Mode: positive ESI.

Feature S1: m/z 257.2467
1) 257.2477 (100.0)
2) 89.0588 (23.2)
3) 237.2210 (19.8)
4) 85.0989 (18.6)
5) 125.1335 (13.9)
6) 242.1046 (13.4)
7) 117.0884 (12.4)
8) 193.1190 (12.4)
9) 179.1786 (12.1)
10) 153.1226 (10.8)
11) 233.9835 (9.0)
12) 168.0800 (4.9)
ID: Ion C16H33O2+, likely [M+H]+ of C16H32O2; structure open. RT 7.6 min.

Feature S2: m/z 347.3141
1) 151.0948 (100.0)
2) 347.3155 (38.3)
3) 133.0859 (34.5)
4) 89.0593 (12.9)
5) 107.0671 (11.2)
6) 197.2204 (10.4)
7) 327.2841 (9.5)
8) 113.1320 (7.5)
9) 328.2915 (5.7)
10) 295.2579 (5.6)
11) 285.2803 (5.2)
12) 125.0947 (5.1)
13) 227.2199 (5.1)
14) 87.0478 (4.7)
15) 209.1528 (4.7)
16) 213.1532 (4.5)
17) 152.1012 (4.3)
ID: The ion is C20H43O4+. This scan alone may not settle the call. Some main peaks are unassigned, so the spectrum may be mixed. RT 7.4 min.

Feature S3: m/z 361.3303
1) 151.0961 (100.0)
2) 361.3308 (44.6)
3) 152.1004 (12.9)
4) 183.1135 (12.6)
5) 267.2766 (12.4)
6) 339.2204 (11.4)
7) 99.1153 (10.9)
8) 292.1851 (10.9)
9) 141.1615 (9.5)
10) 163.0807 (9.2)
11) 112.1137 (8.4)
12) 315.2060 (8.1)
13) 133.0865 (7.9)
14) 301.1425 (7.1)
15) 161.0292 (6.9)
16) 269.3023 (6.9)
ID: [M+H]+ of C21H44O4; probably 2-[2-(2-pentadecoxyethoxy)ethoxy]ethanol, CCCCCCCCCCCCCCCOCCOCCOCCO or a near isomer. RT 7.8 min.
Ranked candidates for C21H44O4 [M+H]+: 0.70 2-[2-(2-pentadecoxyethoxy)ethoxy]ethanol, CCCCCCCCCCCCCCCOCCOCCOCCO; 0.30 something else
Peak assignments: 99.1153 C7H15+; 151.0961 C6H15O4+; 361.3308 precursor

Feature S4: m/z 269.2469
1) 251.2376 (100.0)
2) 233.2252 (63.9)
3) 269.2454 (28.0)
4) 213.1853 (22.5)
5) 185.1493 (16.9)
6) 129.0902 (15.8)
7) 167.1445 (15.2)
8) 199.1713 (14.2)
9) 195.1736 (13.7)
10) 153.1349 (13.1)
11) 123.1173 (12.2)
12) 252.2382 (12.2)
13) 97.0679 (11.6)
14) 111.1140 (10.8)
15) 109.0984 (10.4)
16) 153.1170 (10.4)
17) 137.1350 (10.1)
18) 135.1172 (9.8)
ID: Ion C17H33O2+, likely [M+H]+ of C17H32O2; structure open. RT 7.5 min.
Ranked candidates for C17H32O2 [M+H]+: 0.15 8-decyloxocan-2-one, CCCCCCCCCCC1CCCCCC(=O)O1; 0.85 something else
Peak assignments: 123.1173 C9H15+; 129.0902 C7H13O2+; 135.1172 C10H15+; 195.1736 C13H23O+; 213.1853 C13H25O2+; 233.2252 C17H29+; 251.2376 C17H31O+; 269.2454 precursor

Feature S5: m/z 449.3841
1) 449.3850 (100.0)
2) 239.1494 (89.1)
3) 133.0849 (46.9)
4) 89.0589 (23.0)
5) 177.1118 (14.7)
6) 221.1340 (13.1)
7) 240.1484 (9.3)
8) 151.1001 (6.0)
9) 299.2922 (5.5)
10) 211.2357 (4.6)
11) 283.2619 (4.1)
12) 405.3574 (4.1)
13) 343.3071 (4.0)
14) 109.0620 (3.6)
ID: [M+H]+ of C25H52O6; a weak lead is CCCCCCCCCCCCCCCOCCOCCOCCOCCOCCO or something close to it. Likely class: Organooxygen compounds. RT 7.7 min.
Ranked candidates for C25H52O6 [M+H]+: 0.55 CCCCCCCCCCCCCCCOCCOCCOCCOCCOCCO; 0.45 something else
Peak assignments: 239.1494 C10H23O6+; 299.2922 C19H39O2+; 405.3574 C23H49O5+; 449.3850 precursor

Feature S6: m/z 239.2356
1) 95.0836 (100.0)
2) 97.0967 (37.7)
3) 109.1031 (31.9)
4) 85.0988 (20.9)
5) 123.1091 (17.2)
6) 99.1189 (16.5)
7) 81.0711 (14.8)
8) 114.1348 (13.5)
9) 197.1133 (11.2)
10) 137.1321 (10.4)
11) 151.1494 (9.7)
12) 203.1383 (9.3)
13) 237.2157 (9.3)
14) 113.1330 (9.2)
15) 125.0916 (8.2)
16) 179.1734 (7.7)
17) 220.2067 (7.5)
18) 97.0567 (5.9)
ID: The ion is C16H31O+. This scan alone may not settle the call. Some main peaks are unassigned, so the spectrum may be mixed. RT 7.6 min.

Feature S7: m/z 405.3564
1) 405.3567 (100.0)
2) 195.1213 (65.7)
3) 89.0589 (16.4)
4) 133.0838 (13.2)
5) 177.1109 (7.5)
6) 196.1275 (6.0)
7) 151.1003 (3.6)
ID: [M+H]+ of C23H48O5; a weak lead is 2-[2-[2-(2-pentadecoxyethoxy)ethoxy]ethoxy]ethanol, CCCCCCCCCCCCCCCOCCOCCOCCOCCO or something close to it. Likely class: Organooxygen compounds. This scan alone may not settle the call. RT 7.7 min.
Ranked candidates for C23H48O5 [M+H]+: 0.58 2-[2-[2-(2-pentadecoxyethoxy)ethoxy]ethoxy]ethanol, CCCCCCCCCCCCCCCOCCOCCOCCOCCO; 0.42 something else
Peak assignments: 195.1213 C8H19O5+; 405.3567 precursor

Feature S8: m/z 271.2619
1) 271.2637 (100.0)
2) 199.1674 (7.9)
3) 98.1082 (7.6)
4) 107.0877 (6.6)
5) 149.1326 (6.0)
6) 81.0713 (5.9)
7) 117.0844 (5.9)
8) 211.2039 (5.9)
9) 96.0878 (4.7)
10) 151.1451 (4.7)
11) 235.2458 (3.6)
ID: Ion formula probably C17H35O2+. RT 7.8 min.

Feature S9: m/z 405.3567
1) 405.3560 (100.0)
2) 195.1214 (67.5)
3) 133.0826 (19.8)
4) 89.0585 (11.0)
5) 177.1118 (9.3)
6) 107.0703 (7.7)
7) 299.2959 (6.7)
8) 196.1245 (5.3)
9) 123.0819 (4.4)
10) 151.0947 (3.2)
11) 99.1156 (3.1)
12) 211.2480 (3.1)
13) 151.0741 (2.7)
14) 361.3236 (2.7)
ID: [M+H]+ of C23H48O5; a weak lead is 2-[2-[2-(2-pentadecoxyethoxy)ethoxy]ethoxy]ethanol, CCCCCCCCCCCCCCCOCCOCCOCCOCCO or something close to it. Likely class: Organooxygen compounds. RT 7.8 min.
Ranked candidates for C23H48O5 [M+H]+: 0.64 2-[2-[2-(2-pentadecoxyethoxy)ethoxy]ethoxy]ethanol, CCCCCCCCCCCCCCCOCCOCCOCCOCCO; 0.36 something else
Peak assignments: 99.1156 C7H15+; 107.0703 C4H11O3+; 195.1214 C8H19O5+; 299.2959 C19H39O2+; 405.3560 precursor

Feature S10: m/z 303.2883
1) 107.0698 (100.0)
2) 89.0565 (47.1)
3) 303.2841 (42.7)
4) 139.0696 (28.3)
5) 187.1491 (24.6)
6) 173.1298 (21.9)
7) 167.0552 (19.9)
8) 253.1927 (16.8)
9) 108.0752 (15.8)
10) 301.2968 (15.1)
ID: Ion formula probably C18H39O3+. RT 7.5 min.

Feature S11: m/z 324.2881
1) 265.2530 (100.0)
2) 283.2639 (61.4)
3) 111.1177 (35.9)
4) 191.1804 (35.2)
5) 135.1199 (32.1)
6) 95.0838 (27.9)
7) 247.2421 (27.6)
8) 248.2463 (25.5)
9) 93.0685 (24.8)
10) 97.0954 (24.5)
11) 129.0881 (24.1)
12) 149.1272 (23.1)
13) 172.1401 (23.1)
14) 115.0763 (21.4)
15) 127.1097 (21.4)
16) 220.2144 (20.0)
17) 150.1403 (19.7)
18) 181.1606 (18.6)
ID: Ion formula probably C20H38NO2+. RT 7.8 min.
Peak assignments: 93.0685 C7H9+; 111.1177 C8H15+; 115.0763 C6H11O2+; 191.1804 C14H23+; 247.2421 C18H31+; 265.2530 C18H33O+; 283.2639 C18H35O2+

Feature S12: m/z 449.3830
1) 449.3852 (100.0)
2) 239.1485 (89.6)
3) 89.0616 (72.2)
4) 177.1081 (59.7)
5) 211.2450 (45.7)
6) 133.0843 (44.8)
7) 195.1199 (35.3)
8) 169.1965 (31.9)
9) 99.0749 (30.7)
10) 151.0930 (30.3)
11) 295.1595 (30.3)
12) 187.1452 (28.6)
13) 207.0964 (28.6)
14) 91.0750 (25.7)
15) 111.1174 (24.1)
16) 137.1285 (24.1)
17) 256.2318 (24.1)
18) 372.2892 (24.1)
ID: Ion C25H53O6+, likely [M+H]+ of C25H52O6; structure open. Some main peaks are unassigned, so the spectrum may be mixed. RT 7.8 min.

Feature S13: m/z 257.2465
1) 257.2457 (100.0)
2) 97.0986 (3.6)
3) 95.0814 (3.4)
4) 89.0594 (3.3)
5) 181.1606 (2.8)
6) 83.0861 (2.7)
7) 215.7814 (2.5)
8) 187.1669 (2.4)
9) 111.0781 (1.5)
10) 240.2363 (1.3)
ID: Ion C16H33O2+, likely [M+H]+ of C16H32O2; structure open. RT 7.7 min.

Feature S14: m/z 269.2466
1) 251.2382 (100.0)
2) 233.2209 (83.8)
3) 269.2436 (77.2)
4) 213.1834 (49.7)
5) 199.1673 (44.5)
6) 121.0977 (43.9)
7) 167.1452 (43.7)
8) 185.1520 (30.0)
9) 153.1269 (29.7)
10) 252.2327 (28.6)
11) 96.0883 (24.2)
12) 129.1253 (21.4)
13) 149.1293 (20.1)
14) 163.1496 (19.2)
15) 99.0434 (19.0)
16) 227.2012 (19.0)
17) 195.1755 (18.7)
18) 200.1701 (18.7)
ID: Mass differences fit C3H6 to 227.2012, C4H8 to 213.1834. Formula: undetermined. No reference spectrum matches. RT 7.5 min.

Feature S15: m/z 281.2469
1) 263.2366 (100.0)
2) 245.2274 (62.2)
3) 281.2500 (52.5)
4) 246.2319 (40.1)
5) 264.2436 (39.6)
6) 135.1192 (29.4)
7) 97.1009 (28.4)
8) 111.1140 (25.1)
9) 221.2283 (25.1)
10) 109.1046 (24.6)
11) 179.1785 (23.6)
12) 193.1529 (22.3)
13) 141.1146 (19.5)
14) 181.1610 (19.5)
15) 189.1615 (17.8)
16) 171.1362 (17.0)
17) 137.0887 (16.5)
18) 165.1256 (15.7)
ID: Mass differences fit H2O to 263.2366, 2 H2O to 245.2274. Formula candidates: C18H33O2+, score 0.89. If right, neutral C18H32O2, [M+H]+. Assuming C18H33O2+: peaks explained: 263.2366 C18H31O+, 245.2274 C18H29+, 179.1785 C13H23+, 97.1009 C7H13+. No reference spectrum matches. RT 7.5 min.

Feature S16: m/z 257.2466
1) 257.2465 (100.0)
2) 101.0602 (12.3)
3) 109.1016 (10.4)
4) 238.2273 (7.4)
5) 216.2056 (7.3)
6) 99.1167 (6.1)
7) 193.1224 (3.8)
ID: Ion C16H33O2+, likely [M+H]+ of C16H32O2; structure open. RT 7.5 min.
Peak assignments: 99.1167 C7H15+; 101.0602 C5H9O2+; 109.1016 C8H13+; 257.2465 precursor

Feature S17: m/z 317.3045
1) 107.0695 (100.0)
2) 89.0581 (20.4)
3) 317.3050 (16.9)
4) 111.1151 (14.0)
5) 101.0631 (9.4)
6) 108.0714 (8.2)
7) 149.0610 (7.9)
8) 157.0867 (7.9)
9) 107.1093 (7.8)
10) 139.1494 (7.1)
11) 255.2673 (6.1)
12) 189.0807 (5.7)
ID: Ion C19H41O3+, likely [M+H]+ of C19H40O3; structure open. This scan alone may not settle the call. RT 7.8 min.
Ranked candidates for C19H40O3 [M+H]+: 0.24 2-(2-pentadecoxyethoxy)ethanol, CCCCCCCCCCCCCCCOCCOCCO; 0.06 2-[2-(3,7,11-trimethyldodecoxy)ethoxy]ethanol, CC(C)CCCC(C)CCCC(C)CCOCCOCCO; 0.03 CC(C)CCCCCCCCCCCCOCCOCCO (in silico); 0.67 something else
Peak assignments: 107.0695 C4H11O3+; 255.2673 C17H35O+; 317.3050 precursor

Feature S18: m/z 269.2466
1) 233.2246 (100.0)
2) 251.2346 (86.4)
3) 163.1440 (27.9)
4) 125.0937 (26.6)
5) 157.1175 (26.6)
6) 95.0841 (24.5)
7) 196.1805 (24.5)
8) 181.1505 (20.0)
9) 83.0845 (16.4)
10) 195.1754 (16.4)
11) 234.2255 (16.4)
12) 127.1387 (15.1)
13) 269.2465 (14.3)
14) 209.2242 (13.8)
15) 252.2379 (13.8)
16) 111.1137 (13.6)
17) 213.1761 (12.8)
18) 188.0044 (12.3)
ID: Ion C17H33O2+, likely [M+H]+ of C17H32O2; structure open. RT 7.5 min.
Ranked candidates for C17H32O2 [M+H]+: 0.14 11-heptyl-oxacycloundecan-2-one, CCCCCCCC1CCCCCCCCC(=O)O1; 0.03 15-propyl-oxacyclopentadecan-2-one, CCCC1CCCCCCCCCCCCC(=O)O1; 0.83 something else
Peak assignments: 83.0845 C6H11+; 95.0841 C7H11+; 195.1754 C13H23O+; 233.2246 C17H29+; 251.2346 C17H31O+; 269.2465 precursor

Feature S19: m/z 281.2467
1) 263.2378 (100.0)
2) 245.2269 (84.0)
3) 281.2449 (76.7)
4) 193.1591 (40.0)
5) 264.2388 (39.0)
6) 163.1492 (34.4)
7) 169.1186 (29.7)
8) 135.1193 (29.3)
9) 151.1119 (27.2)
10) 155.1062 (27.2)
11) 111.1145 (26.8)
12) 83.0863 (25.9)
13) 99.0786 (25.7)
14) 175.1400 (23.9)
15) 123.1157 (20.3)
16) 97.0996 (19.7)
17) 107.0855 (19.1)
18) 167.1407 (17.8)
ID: The ion is C18H33O2+. RT 7.5 min.

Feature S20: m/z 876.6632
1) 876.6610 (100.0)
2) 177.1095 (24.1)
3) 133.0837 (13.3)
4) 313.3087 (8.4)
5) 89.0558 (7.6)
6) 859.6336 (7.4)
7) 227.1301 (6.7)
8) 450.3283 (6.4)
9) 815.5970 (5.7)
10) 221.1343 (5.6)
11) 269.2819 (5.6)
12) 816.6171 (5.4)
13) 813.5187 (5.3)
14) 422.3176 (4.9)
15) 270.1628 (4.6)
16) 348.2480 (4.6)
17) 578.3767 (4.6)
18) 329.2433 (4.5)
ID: The ion is C44H94NO15+. This scan alone may not settle the call. RT 7.8 min.

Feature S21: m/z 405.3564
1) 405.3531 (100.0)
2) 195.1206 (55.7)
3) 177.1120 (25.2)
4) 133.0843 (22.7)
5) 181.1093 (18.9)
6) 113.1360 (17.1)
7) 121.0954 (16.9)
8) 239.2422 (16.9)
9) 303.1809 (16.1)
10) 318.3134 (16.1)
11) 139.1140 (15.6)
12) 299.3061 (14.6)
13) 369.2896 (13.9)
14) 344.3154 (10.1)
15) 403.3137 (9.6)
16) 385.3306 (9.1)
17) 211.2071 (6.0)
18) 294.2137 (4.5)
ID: Ion C23H49O5+, likely [M+H]+ of C23H48O5; structure open. Some main peaks are unassigned, so the spectrum may be mixed. RT 7.8 min.

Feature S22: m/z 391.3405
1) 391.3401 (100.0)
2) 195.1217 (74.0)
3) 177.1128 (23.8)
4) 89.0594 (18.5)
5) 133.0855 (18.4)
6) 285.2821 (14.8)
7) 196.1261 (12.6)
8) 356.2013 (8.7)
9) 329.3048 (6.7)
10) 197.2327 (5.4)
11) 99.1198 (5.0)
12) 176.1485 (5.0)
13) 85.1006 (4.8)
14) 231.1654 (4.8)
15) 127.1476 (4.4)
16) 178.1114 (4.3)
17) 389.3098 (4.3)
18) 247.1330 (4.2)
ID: Ion C22H47O5+, likely [M+H]+ of C22H46O5; structure open. Likely class: Organooxygen compounds. This scan alone may not settle the call. RT 7.4 min.
Ranked candidates for C22H46O5 [M+H]+: 0.47 2-[2-[2-(2-tetradecoxyethoxy)ethoxy]ethoxy]ethanol, CCCCCCCCCCCCCCOCCOCCOCCOCCO; 0.53 something else
Peak assignments: 85.1006 C6H13+; 127.1476 C9H19+; 195.1217 C8H19O5+; 329.3048 C20H41O3+; 391.3401 precursor

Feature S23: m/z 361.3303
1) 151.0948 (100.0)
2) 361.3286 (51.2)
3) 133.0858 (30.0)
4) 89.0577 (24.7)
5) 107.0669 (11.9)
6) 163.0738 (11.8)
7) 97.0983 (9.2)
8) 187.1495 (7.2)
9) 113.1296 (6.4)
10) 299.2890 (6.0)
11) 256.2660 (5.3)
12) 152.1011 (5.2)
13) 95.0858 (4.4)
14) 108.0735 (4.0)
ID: Ion formula probably C21H45O4+. This scan alone may not settle the call. Some main peaks are unassigned, so the spectrum may be mixed. RT 7.8 min.

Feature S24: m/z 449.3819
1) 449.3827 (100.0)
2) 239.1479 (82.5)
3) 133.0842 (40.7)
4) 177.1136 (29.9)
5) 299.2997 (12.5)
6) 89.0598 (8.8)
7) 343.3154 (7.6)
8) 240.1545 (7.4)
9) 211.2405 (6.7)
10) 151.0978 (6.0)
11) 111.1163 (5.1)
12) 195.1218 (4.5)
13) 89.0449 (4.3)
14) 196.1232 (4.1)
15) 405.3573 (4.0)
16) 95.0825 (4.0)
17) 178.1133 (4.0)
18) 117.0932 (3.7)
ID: Ion C25H53O6+, likely [M+H]+ of C25H52O6; structure open. This scan alone may not settle the call. RT 7.7 min.
Ranked candidates for C25H52O6 [M+H]+: 0.31 CCCCCCCCCCCCCCCOCCOCCOCCOCCOCCO; 0.06 CCCCCCCCOCCOCCOCCOCCOCCOCCCCCCC; 0.05 CCCCCCCCCCOCCOCCOCCOCCOCCOCCCCC; 0.58 something else
Peak assignments: 111.1163 C8H15+; 195.1218 C8H19O5+; 211.2405 C15H31+; 239.1479 C10H23O6+; 405.3573 C23H49O5+; 449.3827 precursor

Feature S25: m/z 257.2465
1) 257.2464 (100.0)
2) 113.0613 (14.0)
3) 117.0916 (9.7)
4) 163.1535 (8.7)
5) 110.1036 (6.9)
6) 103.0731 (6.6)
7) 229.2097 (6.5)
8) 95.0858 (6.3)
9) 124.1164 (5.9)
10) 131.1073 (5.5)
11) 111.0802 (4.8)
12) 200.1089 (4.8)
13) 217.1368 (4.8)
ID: Ion C16H33O2+, likely [M+H]+ of C16H32O2; structure open. RT 7.6 min.

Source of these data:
Organism: Homo sapiens
Instrument: maXis
Preparation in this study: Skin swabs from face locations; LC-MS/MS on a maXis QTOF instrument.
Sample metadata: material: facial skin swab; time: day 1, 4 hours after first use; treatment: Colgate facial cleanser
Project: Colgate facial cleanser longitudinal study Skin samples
